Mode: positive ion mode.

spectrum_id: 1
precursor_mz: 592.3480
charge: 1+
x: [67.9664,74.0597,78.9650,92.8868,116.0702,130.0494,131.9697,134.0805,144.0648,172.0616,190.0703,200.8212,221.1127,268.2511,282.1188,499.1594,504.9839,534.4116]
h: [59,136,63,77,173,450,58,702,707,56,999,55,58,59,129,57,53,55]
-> Candidate ion formulas, none certain: C32H50NO9+ 0.21. Small ions: 144.0648 C6H10NO3+, 134.0805 C5H12NO3+, 130.0494 C5H8NO3+, 116.0702 C5H10NO2+, 74.0597 C3H8NO+. RT 9.1 min.

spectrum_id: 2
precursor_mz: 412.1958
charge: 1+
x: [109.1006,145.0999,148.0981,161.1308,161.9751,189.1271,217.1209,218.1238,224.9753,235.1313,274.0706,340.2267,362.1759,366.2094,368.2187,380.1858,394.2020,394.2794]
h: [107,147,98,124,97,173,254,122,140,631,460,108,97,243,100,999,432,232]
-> Small ions: 109.1006 C8H13+. RT 9.1 min.

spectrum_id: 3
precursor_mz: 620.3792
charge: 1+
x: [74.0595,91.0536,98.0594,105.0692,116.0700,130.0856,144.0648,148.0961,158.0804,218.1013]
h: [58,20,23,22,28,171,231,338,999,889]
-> Candidate ion formulas, none certain: C34H54NO9+ 0.51. Assuming C34H54NO9+: fragments: 218.1013 C9H16NO5+, 158.0804 C7H12NO3+. RT 9.3 min.

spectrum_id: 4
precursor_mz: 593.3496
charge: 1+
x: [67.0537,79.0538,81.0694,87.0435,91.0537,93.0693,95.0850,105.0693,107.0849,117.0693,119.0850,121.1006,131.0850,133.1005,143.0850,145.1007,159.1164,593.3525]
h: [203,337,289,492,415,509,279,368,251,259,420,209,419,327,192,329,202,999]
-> Candidate ion formulas, none certain: C33H53O7S+ 0.13; C27H54NaO12+ 0.10. Small ions: 159.1164 C12H15+, 145.1007 C11H13+, 143.0850 C11H11+, 133.1005 C10H13+, 131.0850 C10H11+, 121.1006 C9H13+, 119.0850 C9H11+, 117.0693 C9H9+, 107.0849 C8H11+, 105.0693 C8H9+, 95.0850 C7H11+, 93.0693 C7H9+, 91.0537 C7H7+, 87.0435 C4H7O2+, 81.0694 C6H9+, 79.0538 C6H7+, 67.0537 C5H7+. Commonly read as 91.0537 (benzyl or tropylium), though other structures fit. RT 9.2 min.

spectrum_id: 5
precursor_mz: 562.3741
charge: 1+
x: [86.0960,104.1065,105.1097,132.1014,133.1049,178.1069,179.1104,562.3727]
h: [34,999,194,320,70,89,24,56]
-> [M+H]+ of C32H51NO7; probably LDGCC 22:6, CCC=CCC=CCC=CCC=CCC=CCC=CCCC(=O)OCC(O)COC(OCC[N+](C)(C)C)C(=O)[O-] or a near isomer. RT 9.0 min.
Possible structures for C32H51NO7 [M+H]+ (probability): 0.80 LDGCC 22:6, CCC=CCC=CCC=CCC=CCC=CCC=CCCC(=O)OCC(O)COC(OCC[N+](C)(C)C)C(=O)[O-] | 0.20 not listed
Assigned peaks: 562.3727 = C32H52NO7+ (precursor) | 178.1069 = C7H16NO4+ | 132.1014 = C6H14NO2+ | 104.1065 = C5H14NO+

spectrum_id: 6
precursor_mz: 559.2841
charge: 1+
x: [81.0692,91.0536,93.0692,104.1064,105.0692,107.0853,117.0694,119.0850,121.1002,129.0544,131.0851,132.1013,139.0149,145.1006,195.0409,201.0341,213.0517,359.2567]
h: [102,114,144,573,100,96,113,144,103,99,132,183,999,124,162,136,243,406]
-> Ion formula probably C28H48O7PS+. RT 8.9 min.
Assigned peaks: 359.2567 = C23H35O3+ | 213.0517 = C6H14O6P+ | 201.0341 = C5H14O4PS+ | 195.0409 = C6H12O5P+ | 145.1006 = C11H13+ | 139.0149 = C3H8O4P+ | 131.0851 = C10H11+ | 129.0544 = C6H9O3+ | 121.1002 = C9H13+ | 119.0850 = C9H11+ | 117.0694 = C9H9+ | 107.0853 = C8H11+ | 105.0692 = C8H9+ | 93.0692 = C7H9+ | 91.0536 = C7H7+ | 81.0692 = C6H9+

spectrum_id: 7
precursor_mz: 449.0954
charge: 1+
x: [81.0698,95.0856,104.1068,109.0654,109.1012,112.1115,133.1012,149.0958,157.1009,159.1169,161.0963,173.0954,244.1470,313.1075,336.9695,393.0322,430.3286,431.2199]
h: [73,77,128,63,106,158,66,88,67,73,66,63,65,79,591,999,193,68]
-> Precursor loses C4H8 to 393.0322. Small ions: 157.1009 C12H13+, 149.0958 C10H13O+, 112.1115 C7H14N+, 104.1068 C5H14NO+, 81.0698 C6H9+. RT 9.0 min.

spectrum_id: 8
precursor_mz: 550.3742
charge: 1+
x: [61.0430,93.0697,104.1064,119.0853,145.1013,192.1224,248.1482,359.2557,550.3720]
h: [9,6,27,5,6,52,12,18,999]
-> Candidate ion formulas, none certain: C31H52NO7+ 0.27. Small ions: 119.0853 C9H11+, 104.1064 C5H14NO+, 93.0697 C7H9+. Commonly read as 104.1064 (choline), though other structures fit. RT 9.0 min.

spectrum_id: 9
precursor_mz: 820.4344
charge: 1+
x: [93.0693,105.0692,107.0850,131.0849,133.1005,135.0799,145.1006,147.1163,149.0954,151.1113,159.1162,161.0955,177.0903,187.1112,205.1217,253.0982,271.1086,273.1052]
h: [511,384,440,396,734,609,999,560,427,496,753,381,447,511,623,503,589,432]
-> Small ions: 159.1162 C12H15+, 151.1113 C10H15O+, 149.0954 C10H13O+, 147.1163 C11H15+, 145.1006 C11H13+, 135.0799 C9H11O+, 133.1005 C10H13+, 131.0849 C10H11+, 107.0850 C8H11+, 105.0692 C8H9+, 93.0693 C7H9+. RT 9.8 min.

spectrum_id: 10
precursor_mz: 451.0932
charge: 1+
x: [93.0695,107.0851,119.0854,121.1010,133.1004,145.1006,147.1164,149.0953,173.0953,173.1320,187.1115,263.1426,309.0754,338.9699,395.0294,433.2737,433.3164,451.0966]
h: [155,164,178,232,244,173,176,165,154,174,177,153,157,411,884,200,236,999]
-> Precursor loses C4H8 to 395.0294. Small ions: 173.1320 C13H17+, 149.0953 C10H13O+, 147.1164 C11H15+, 145.1006 C11H13+, 133.1004 C10H13+, 121.1010 C9H13+, 119.0854 C9H11+, 107.0851 C8H11+, 93.0695 C7H9+. RT 9.0 min.

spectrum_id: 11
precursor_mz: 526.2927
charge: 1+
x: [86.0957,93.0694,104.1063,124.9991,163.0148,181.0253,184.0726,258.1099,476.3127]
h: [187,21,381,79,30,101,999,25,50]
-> A weak lead: LPC 19:6, C27H44NO7P, [M+H]+. This scan alone may not settle the call. RT 9.1 min.
Assigned peaks: 184.0726 = C5H15NO4P+ | 181.0253 = C5H10O5P+ | 124.9991 = C2H6O4P+ | 104.1063 = C5H14NO+ | 86.0957 = C5H12N+

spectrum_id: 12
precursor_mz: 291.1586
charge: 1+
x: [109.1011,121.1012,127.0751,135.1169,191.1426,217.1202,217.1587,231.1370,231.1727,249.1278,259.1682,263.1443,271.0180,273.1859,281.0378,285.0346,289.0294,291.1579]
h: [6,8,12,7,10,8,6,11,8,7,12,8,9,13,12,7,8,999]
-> Ion formula probably C17H23O4+. This spectrum alone may not be enough to confirm it. RT 9.8 min.

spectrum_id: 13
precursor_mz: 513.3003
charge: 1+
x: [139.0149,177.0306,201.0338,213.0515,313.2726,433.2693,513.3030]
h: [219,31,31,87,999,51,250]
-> Candidate ion formulas, none certain: C24H50O7PS+ 0.52; C29H46NaO4S+ 0.10. If right, neutral C24H49O7PS, [M+H]+. Assuming C24H50O7PS+: main product ions: 433.2693 C22H42O6P+, 313.2726 C19H37O3+, 213.0515 C6H14O6P+, 139.0149 C3H8O4P+. RT 9.4 min.

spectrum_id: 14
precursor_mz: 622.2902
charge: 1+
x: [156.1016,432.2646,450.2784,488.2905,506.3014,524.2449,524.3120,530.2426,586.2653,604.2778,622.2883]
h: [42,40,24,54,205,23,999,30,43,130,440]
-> Precursor loses H2O to 604.2778, H3PO4 to 524.3120. RT 9.3 min.

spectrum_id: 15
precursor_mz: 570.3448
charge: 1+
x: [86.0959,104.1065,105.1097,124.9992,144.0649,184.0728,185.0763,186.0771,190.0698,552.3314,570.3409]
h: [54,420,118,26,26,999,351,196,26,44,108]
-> Small ions: 104.1065 C5H14NO+, 86.0959 C5H12N+. Commonly read as 104.1065 (choline), though other structures fit. RT 9.1 min.

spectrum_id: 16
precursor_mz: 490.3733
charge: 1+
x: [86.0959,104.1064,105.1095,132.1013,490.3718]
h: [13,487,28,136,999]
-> [M+H]+ of C26H51NO7; probably LDGCC 16:0, CCCCCCCCCCCCCCCC(=O)OCC(O)COC(OCC[N+](C)(C)C)C(=O)[O-] or a near isomer. RT 9.3 min.
Possible structures for C26H51NO7 [M+H]+ (probability): 0.84 LDGCC 16:0, CCCCCCCCCCCCCCCC(=O)OCC(O)COC(OCC[N+](C)(C)C)C(=O)[O-] | 0.16 not listed
Assigned peaks: 490.3718 = C26H52NO7+ (precursor) | 132.1013 = C6H14NO2+ | 104.1064 = C5H14NO+

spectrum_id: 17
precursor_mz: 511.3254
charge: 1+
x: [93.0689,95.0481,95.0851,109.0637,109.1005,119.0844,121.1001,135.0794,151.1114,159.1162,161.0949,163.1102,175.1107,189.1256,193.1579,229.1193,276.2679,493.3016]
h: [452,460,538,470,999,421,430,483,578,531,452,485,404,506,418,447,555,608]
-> Ion C28H47O8+, likely [M+H]+ of C28H46O8; structure open. RT 9.4 min.
Assigned peaks: 193.1579 = C13H21O+ | 189.1256 = C13H17O+ | 175.1107 = C12H15O+ | 163.1102 = C11H15O+ | 161.0949 = C11H13O+ | 159.1162 = C12H15+ | 151.1114 = C10H15O+ | 135.0794 = C9H11O+ | 121.1001 = C9H13+ | 119.0844 = C9H11+ | 109.1005 = C8H13+ | 109.0637 = C7H9O+ | 95.0851 = C7H11+ | 95.0481 = C6H7O+ | 93.0689 = C7H9+

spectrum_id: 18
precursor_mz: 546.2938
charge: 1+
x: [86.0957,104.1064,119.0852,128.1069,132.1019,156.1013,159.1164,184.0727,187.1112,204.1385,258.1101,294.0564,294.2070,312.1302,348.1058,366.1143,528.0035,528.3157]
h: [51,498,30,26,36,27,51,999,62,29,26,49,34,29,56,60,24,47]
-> Small ions: 159.1164 C12H15+, 104.1064 C5H14NO+, 86.0957 C5H12N+. Commonly read as 104.1064 (choline), though other structures fit. RT 8.9 min.

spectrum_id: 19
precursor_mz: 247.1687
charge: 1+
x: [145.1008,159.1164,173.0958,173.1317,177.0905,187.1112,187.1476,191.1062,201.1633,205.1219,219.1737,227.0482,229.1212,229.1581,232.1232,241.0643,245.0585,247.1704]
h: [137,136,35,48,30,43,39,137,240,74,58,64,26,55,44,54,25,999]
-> Candidate ion formulas, none certain: C16H23O2+ 0.93. Assuming C16H23O2+: main product ions: 229.1581 C16H21O+, 219.1737 C15H23O+, 205.1219 C13H17O2+, 201.1633 C15H21+, 191.1062 C12H15O2+, 187.1476 C14H19+, 187.1112 C13H15O+, 177.0905 C11H13O2+, 173.1317 C13H17+, 173.0958 C12H13O+, 159.1164 C12H15+, 145.1008 C11H13+. Precursor loses CO to 219.1737, C3H6 to 205.1219, CH2O2 to 201.1633, C4H8 to 191.1062. RT 9.6 min.

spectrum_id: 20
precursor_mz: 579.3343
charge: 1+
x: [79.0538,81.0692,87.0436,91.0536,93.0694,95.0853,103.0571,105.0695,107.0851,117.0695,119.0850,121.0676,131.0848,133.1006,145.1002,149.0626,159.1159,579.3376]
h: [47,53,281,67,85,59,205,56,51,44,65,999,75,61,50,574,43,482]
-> Candidate ion formulas, none certain: C32H51O7S+ 0.82. If right, neutral C32H50O7S, [M+H]+. Assuming C32H51O7S+: fragment formulas: 159.1159 C12H15+, 149.0626 C6H13O2S+, 145.1002 C11H13+, 133.1006 C10H13+, 131.0848 C10H11+, 121.0676 C5H13OS+, 119.0850 C9H11+, 117.0695 C9H9+, 107.0851 C8H11+, 105.0695 C8H9+, 103.0571 C5H11S+, 95.0853 C7H11+, 93.0694 C7H9+, 91.0536 C7H7+, 87.0436 C4H7O2+, 81.0692 C6H9+, 79.0538 C6H7+. RT 9.1 min.

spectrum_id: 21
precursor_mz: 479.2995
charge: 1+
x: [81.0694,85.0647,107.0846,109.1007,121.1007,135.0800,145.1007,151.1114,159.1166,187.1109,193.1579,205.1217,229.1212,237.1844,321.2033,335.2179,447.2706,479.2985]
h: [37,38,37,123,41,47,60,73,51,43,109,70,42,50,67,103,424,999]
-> Ion formula probably C27H43O7+. RT 9.5 min.
Assigned peaks: 479.2985 = C27H43O7+ (precursor) | 237.1844 = C15H25O2+ | 229.1212 = C15H17O2+ | 205.1217 = C13H17O2+ | 193.1579 = C13H21O+ | 187.1109 = C13H15O+ | 159.1166 = C12H15+ | 151.1114 = C10H15O+ | 145.1007 = C11H13+ | 135.0800 = C9H11O+ | 121.1007 = C9H13+ | 109.1007 = C8H13+ | 107.0846 = C8H11+ | 85.0647 = C5H9O+ | 81.0694 = C6H9+

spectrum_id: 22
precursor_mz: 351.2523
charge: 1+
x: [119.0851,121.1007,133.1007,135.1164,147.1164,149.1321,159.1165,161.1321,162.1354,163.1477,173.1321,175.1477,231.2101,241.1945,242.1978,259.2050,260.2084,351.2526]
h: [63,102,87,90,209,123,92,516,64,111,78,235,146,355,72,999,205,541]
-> Likely the lipid MG 18:4 (C21H34O4, [M+H]+). RT 8.9 min.
Assigned peaks: 351.2526 = C21H35O4+ (precursor) | 259.2050 = C18H27O+ (loss of C3H8O3) | 241.1945 = C18H25+ (loss of C3H10O4) | 231.2101 = C17H27+ (loss of C4H8O4) | 175.1477 = C13H19+ (loss of C8H16O4) | 173.1321 = C13H17+ (loss of C8H18O4) | 163.1477 = C12H19+ (loss of C9H16O4) | 161.1321 = C12H17+ (loss of C9H18O4) | 159.1165 = C12H15+ (loss of C9H20O4) | 149.1321 = C11H17+ | 147.1164 = C11H15+ | 135.1164 = C10H15+ | 133.1007 = C10H13+ | 121.1007 = C9H13+ | 119.0851 = C9H11+

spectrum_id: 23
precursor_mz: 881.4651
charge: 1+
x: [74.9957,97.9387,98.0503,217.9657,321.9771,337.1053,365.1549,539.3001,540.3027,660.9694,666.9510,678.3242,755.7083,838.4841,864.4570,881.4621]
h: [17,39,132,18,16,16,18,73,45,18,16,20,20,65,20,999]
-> Composition C47H70NaO14+; not identified further. Another ion of the same compound would help confirm this. RT 9.5 min.

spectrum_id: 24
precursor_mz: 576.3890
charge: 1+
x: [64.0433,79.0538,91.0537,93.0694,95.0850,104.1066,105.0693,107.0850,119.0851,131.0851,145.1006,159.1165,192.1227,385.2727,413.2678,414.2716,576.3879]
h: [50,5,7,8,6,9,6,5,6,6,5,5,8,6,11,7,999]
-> Ion formula probably C33H54NO7+. This scan alone may not settle the call. RT 9.2 min.
Assigned peaks: 576.3879 = C33H54NO7+ (precursor) | 413.2678 = C26H37O4+ (loss of C7H17NO3) | 385.2727 = C25H37O3+ (loss of C8H17NO4) | 192.1227 = C8H18NO4+ | 159.1165 = C12H15+ | 145.1006 = C11H13+ | 131.0851 = C10H11+ | 119.0851 = C9H11+ | 107.0850 = C8H11+ | 105.0693 = C8H9+ | 104.1066 = C5H14NO+ | 95.0850 = C7H11+ | 93.0694 = C7H9+ | 91.0537 = C7H7+ | 79.0538 = C6H7+

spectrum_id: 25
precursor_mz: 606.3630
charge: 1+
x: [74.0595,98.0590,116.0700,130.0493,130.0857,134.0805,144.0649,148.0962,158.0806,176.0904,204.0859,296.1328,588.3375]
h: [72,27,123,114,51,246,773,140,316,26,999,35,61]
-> Candidate ion formulas, none certain: C33H52NO9+ 0.76. Assuming C33H52NO9+: assigned ions: 204.0859 C8H14NO5+, 158.0806 C7H12NO3+. RT 9.2 min.

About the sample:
Source given for the study: environmental samples
Acquired on: LTQ Orbitrap Elite
This injection: method: positive mode DDA LC-MS/MS, LTQ Orbitrap Elite; extract: PPL solid-phase extraction; material: seawater dissolved organic matter; setting: coastal pier, diel sampling
Dataset: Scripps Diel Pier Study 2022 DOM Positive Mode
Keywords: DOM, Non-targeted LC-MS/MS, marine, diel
